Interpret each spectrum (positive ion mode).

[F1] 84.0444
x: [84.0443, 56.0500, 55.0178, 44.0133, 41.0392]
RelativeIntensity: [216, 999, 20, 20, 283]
assignment: ["C4H6NO+ (precursor)", "C3H6N+", null, null, "C3H5+"]
Annotation?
Ion C4H6NO+, likely [M+H]+ of C4H5NO; structure open. (p = 0.89).

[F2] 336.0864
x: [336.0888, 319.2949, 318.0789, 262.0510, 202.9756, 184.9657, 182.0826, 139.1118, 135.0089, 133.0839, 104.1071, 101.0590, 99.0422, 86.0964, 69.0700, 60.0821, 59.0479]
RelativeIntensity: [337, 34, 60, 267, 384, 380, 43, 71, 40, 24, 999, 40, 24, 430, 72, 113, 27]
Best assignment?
Low-mass fragments fit 104.1071 C5H14NO+, 86.0964 C5H12N+, 69.0700 C5H9+.

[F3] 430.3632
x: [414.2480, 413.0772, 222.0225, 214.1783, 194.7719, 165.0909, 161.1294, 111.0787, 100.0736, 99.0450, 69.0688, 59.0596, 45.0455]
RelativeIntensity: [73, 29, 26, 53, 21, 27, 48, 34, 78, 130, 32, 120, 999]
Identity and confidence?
Tentative formulas, best first: C23H48N3O4+ (50% of fragment height). Low-mass fragments fit 59.0596 C2H7N2+.

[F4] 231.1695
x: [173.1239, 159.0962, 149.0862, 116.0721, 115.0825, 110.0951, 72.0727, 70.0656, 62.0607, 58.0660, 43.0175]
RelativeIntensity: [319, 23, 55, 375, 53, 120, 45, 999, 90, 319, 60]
assignment: [null, null, null, null, null, null, null, "C4H8N+", "C2H8NO+", "C3H8N+", "C2H3O+"]
What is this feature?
Tentative composition C11H23N2O3+. This spectrum alone may not be enough to confirm it. (p = 0.82).

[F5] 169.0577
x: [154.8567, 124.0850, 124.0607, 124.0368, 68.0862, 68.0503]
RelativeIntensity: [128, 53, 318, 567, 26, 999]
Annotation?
Losses from the precursor: CH3NO to 124.0368. Low-mass fragments fit 68.0503 C4H6N+.

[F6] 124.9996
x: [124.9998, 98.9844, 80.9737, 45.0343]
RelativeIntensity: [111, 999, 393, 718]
assignment: ["C2H6O4P+ (precursor)", "H4O4P+", "H2O3P+", "C2H5O+"]
Best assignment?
Ion C2H6O4P+, likely [M+H]+ of C2H5O4P; structure open. (p = 0.74).
Ranked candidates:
- O=P1(O)OCCO1 as [M+H]+: 0.39
- 2-Hydroxyethyl phosphate, O=P(O)(O)OCCO as [M+H-H2O]+: 0.08
- not listed: 0.53

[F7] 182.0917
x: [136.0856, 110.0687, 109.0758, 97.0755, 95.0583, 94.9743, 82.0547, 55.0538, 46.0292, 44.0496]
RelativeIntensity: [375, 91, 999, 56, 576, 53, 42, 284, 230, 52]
assignment: [null, null, "C6H9N2+", "C5H9N2+", null, null, null, "C4H7+", "CH4NO+", "C2H6N+"]
Identity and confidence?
Ion C8H12N3O2+, likely [M+H]+ of C8H11N3O2; structure open. (p = 0.86).

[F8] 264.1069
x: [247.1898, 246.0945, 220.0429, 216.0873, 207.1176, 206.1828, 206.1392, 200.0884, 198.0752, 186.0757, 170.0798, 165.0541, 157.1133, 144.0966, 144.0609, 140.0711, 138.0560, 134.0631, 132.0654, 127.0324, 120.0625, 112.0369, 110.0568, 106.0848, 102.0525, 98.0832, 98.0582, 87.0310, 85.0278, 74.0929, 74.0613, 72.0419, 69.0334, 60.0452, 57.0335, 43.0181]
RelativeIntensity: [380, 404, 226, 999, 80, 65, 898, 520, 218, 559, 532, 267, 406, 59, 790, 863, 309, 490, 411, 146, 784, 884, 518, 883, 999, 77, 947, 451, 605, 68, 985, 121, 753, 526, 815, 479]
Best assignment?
Tentative composition C10H18NO7+.

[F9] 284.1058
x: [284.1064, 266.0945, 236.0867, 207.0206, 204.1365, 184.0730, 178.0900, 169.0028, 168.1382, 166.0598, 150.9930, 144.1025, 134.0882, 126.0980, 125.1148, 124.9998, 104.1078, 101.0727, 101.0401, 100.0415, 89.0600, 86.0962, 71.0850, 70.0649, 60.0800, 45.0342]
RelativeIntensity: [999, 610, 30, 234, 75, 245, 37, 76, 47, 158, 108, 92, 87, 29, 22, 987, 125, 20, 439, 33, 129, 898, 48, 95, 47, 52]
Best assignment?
Tentative formulas, best first: C13H19NO4P+ (73% of fragment height). Losses from the precursor: H2O to 266.0945. Low-mass fragments fit 144.1025 C7H14NO2+, 104.1078 C5H14NO+, 89.0600 C4H9O2+, 86.0962 C5H12N+, 70.0649 C4H8N+, 45.0342 C2H5O+.

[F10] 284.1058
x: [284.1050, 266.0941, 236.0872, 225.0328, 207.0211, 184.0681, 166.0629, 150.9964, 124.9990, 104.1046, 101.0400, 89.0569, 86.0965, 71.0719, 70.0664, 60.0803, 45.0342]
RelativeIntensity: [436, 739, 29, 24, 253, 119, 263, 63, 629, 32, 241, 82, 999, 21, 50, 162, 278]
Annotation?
Tentative formulas, best first: C12H18N3O3S+ (74% of fragment height). The first would be C12H17N3O3S as [M+H]+. Assuming C12H18N3O3S+: peaks explained: 266.0941 C12H16N3O2S+, 207.0211 C9H7N2O2S+, 124.9990 C4HN2O3+, 86.0965 C5H12N+, 60.0803 C3H10N+, 45.0342 C2H5O+.

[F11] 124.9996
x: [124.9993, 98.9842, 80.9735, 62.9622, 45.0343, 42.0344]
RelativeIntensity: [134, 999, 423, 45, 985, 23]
assignment: ["C2H6O4P+ (precursor)", "H4O4P+", "H2O3P+", null, "C2H5O+", null]
Which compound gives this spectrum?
Ion C2H6O4P+, likely [M+H]+ of C2H5O4P; structure open. (p = 0.74).
Ranked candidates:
- O=P1(O)OCCO1 as [M+H]+: 0.39
- 2-Hydroxyethyl phosphate, O=P(O)(O)OCCO as [M+H-H2O]+: 0.08
- not listed: 0.53

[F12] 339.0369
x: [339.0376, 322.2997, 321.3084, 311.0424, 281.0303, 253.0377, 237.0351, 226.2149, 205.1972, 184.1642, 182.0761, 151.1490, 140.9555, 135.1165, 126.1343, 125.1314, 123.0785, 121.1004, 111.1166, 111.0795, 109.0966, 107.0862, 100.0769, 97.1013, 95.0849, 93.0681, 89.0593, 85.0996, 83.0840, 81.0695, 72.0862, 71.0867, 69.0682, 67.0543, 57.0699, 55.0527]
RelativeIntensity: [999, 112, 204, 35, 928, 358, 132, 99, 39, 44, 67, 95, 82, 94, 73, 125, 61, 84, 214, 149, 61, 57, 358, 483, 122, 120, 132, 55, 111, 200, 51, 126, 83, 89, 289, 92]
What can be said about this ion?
Losses from the precursor: C3H2O3 to 253.0377. Low-mass fragments fit 135.1165 C10H15+, 125.1314 C9H17+, 121.1004 C9H13+, 111.1166 C8H15+, 107.0862 C8H11+, 97.1013 C7H13+, 95.0849 C7H11+, 89.0593 C4H9O2+, 81.0695 C6H9+, 67.0543 C5H7+, 57.0699 C4H9+.

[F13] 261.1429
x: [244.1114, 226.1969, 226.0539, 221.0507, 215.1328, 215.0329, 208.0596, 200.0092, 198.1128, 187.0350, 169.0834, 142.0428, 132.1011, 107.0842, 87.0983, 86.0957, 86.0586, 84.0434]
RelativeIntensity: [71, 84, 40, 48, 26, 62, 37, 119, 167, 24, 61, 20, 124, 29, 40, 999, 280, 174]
assignment: [null, null, null, null, null, null, null, null, "C10H16NO3+", null, null, null, "C6H14NO2+", null, null, "C5H12N+", null, "C4H6NO+"]
Which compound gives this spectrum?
Tentatively gamma-Glutamylleucine, CC(C)CC(NC(=O)CCC(N)C(=O)O)C(=O)O or a related isomer (C11H20N2O5, [M+H]+). Class: Carboxylic acids and derivatives. A better scan would help confirm this. (p = 0.52).
Ranked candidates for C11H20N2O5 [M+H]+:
- gamma-Glutamylleucine, CC(C)CC(NC(=O)CCC(N)C(=O)O)C(=O)O: 0.52
- gamma-Glu-Ile, CCC(C)C(NC(=O)CCC(N)C(=O)O)C(=O)O: 0.13
- 2-[[(4S)-4-amino-4-carboxybutanoyl]amino]hexanoic acid, CCCCC(NC(=O)CCC(N)C(=O)O)C(=O)O: 0.07
- not listed: 0.28

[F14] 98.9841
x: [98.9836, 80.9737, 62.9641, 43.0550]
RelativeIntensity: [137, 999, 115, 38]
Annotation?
Likely inorganic or metal-containing ion. (p = 0.80).

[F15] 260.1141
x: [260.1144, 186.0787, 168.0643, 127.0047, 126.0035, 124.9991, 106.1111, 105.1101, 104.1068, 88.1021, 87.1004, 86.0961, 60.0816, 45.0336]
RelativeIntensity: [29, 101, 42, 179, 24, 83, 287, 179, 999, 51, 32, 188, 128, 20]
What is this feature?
Low-mass fragments fit 104.1068 C5H14NO+, 86.0961 C5H12N+, 60.0816 C3H10N+.

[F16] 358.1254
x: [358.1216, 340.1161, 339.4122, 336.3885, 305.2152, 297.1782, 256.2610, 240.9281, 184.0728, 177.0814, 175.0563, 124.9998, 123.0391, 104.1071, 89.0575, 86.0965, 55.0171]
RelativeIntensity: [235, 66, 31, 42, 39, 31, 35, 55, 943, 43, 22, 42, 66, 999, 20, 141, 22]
assignment: ["C12H25NO9P+ (precursor)", "C12H23NO8P+", null, null, null, null, null, null, "C5H15NO4P+", null, null, "C2H6O4P+", null, "C5H14NO+", null, "C5H12N+", null]
Which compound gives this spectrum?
Tentatively the lipid LPC 4:1;O2 (C12H24NO9P, [M+H]+). (p = 0.55).

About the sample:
Source: Homo sapiens
Instrument: 6545 Q-TOF LC/MS
Title: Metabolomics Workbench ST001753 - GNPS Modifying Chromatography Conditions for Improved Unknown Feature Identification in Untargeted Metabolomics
